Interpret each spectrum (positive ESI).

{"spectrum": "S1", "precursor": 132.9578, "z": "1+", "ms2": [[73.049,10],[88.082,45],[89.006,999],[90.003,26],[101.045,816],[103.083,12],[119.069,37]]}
Likely inorganic or metal-containing ion. A better scan would help confirm this. RT = 14.5 min

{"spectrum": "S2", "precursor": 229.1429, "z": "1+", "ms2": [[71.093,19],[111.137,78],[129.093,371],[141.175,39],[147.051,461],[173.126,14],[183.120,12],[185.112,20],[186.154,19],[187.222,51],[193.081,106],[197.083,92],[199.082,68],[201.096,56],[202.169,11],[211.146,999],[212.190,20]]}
Ion formula probably C12H21O4+. A better scan would help confirm this. Much of the strong signal is not assigned to this ion. RT = 14.5 min

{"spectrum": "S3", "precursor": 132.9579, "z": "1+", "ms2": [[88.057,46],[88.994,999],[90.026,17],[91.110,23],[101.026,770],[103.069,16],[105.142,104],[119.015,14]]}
Likely inorganic or metal-containing ion. A better scan would help confirm this. RT = 14.5 min

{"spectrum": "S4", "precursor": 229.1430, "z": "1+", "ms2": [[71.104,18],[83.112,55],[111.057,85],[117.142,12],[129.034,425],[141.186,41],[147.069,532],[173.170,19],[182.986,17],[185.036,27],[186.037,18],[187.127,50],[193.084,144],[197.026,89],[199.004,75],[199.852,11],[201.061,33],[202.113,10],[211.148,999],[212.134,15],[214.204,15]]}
Composition C12H21O4+; not identified further. A better scan would help confirm this. Much of the strong signal is not assigned to this ion. RT = 14.5 min

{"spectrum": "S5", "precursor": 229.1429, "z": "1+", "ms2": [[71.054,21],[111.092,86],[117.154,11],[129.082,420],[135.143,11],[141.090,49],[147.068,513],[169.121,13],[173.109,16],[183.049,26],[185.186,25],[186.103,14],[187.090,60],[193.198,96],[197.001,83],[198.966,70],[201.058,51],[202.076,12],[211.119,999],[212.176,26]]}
Ion formula probably C12H21O4+. A better scan would help confirm this. Much of the strong signal is not assigned to this ion. RT = 14.5 min

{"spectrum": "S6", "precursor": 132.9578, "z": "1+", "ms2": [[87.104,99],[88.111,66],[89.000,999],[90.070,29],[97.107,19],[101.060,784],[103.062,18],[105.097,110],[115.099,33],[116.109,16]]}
Likely inorganic or metal-containing ion. A better scan would help confirm this. RT = 14.5 min

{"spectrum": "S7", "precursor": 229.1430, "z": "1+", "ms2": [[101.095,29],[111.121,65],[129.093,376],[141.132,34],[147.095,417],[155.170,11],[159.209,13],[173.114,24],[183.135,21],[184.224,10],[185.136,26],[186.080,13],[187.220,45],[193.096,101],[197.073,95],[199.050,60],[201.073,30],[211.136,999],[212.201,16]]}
Ion formula probably C12H21O4+. RT = 14.5 min

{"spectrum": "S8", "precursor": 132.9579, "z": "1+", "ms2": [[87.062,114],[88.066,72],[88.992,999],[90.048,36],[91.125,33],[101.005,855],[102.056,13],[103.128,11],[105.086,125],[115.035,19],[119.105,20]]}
Likely inorganic or metal-containing ion. A better scan would help confirm this. RT = 14.6 min

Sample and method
Source: Homo sapiens
Acquired on: LTQ Orbitrap Velos (Thermo Scientific)
Preparation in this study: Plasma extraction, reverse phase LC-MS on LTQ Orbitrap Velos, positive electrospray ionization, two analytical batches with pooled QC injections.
Run details: material: maternal plasma
Project: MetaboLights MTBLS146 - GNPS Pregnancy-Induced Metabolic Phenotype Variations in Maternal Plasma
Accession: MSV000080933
